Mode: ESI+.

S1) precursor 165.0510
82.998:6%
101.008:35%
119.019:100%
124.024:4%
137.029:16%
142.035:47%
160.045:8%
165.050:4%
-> Reads as magnesium adduct ion (MgC6H9N2O2+). Estimated probability 0.76. Retention 673 s.

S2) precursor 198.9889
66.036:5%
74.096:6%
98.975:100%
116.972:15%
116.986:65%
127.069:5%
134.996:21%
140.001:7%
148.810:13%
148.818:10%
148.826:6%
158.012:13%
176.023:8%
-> Reads as calcium adduct ion (CaC4H8O5Na+). Estimated probability 0.61. Retention 660 s.

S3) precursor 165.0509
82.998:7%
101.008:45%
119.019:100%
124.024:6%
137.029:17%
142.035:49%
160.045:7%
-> Reads as magnesium adduct ion (MgC6H9N2O2+). Estimated probability 0.76. Retention 668 s.

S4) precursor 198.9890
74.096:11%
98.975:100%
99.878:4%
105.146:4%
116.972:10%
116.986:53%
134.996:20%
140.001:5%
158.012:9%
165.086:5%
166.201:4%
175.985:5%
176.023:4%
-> Reads as calcium adduct ion (CaC4H8O5Na+). Estimated probability 0.61. Retention 670 s.

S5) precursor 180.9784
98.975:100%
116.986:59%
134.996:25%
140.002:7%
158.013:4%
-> Likely inorganic or metal-containing ion. Estimated probability 0.80. Retention 663 s.

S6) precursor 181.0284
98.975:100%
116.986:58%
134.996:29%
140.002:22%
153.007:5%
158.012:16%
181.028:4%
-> Reads as calcium adduct ion (CaC6H9N2O2+). Estimated probability 0.89. Retention 660 s.

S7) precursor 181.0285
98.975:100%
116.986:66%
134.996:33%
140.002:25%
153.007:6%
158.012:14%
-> Reads as calcium adduct ion (CaC6H9N2O2+). Estimated probability 0.89. Retention 676 s.

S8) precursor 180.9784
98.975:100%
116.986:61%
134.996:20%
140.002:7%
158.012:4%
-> Likely inorganic or metal-containing ion. Estimated probability 0.80. Retention 658 s.

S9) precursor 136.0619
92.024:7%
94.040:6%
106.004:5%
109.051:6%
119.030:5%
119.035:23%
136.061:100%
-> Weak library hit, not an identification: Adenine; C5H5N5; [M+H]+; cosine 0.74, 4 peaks. Ranked ion formulas (unconfirmed): C5H6N5+ (score 0.93, explains 59%). If right, neutral C5H5N5, [M+H]+. Under C5H6N5+: fragments: 119.035 C5H3N4+, 109.051 C4H5N4+, 94.040 C4H4N3+, 92.024 C4H2N3+. Losses from the precursor: NH3 to 119.035, HCN to 109.051. Retention 668 s.

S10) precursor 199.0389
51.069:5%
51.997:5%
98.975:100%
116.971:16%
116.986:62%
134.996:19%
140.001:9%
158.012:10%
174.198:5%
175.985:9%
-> Likely inorganic or metal-containing ion. Estimated probability 0.80. Retention 661 s.

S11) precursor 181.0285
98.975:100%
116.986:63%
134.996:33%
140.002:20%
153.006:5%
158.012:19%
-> Reads as calcium adduct ion (CaC6H9N2O2+). Estimated probability 0.89. Retention 671 s.

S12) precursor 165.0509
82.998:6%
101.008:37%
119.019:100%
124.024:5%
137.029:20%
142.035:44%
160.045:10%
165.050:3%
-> Reads as magnesium adduct ion (MgC6H9N2O2+). Estimated probability 0.76. Retention 662 s.

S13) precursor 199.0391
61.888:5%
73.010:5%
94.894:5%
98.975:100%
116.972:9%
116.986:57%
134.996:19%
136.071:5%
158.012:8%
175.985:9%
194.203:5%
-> Likely inorganic or metal-containing ion. Estimated probability 0.80. Retention 671 s.

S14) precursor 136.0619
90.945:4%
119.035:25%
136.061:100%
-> The ion is C5H6N5+. A better scan would help confirm this. Estimated probability 0.98. Retention 663 s.
Fragment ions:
  136.061 precursor
  119.035 C5H3N4+ (NH3 lost)

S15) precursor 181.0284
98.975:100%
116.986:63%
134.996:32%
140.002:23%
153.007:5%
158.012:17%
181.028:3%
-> Reads as calcium adduct ion (CaC6H9N2O2+). Estimated probability 0.89. Retention 666 s.

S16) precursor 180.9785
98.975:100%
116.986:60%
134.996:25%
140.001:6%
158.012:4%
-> Likely inorganic or metal-containing ion. Estimated probability 0.80. Retention 668 s.

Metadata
Mass spectrometer: Thermo Fusion
Run type: standard
Material: metabolite standards
Method: positive ion mode
Dataset: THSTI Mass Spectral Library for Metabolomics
Keywords: metabolomics, standards
